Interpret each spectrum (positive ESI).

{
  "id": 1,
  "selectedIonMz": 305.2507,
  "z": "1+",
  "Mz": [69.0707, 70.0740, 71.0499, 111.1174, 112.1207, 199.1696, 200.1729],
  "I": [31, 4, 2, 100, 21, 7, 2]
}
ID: [M+NH4]+ of C16H30O4; best candidate, uncertain: 2,2,4-Trimethyl-1,3-pentadienol diisobutyrate, CC(C)C(=O)OCC(C)(C)C(OC(=O)C(C)C)C(C)C. What was isolated is the M+1 isotope of that ion. Estimated probability 0.51. RT = 27.8 min CE 30.

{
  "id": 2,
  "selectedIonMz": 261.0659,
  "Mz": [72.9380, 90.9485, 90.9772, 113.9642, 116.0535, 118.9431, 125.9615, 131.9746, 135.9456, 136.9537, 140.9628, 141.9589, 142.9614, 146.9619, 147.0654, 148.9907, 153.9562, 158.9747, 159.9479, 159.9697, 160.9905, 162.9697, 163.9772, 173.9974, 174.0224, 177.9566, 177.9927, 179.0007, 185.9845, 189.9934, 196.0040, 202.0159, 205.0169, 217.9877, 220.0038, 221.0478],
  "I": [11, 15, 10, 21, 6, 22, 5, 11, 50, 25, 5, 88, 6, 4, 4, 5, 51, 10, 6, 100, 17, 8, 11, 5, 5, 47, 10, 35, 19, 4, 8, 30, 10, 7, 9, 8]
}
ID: Reads as iron adduct ion (FeC9H19NO4+). Estimated probability 0.83. RT = 27.8 min CE 30.

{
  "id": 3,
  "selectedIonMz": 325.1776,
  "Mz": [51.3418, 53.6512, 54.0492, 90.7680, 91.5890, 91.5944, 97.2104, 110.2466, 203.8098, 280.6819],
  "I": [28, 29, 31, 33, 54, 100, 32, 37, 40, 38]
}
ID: Ion formula C16H30KO4+; adduct and structure open. This ion alone may not settle the call. Some main peaks are unassigned, so the spectrum may be mixed. RT = 27.8 min CE 30.

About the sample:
Organism listed for the study: Reticulitermes speratus
Mass spectrometer: Q Exactive
Sample metadata: organism: Reticulitermes speratus; tissue: Queen food; isolate: QF_MT548
